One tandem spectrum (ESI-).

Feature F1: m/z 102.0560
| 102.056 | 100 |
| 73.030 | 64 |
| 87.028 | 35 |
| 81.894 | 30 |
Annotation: C4H8NO2-; most likely C4H9NO2 as [M-H]-. No structure assigned. RT = 575 s CE 40.

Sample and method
Species: Mus musculus
MS platform: Thermo Q Exactive Plus Orbitrap
Preparation in this study: BMDMs extracted with cold 80:20 methanol/water; HILIC XBridge Amide column, pH 9 ammonium acetate/hydroxide and acetonitrile gradient; Q Exactive, positive/negative polarity switching, data-dependent MS2.
Material: bone marrow-derived macrophages
Dose: 20 ng/mL
Time: 16 hours
Treatment: IL-4
Genotype: wild type
Dataset: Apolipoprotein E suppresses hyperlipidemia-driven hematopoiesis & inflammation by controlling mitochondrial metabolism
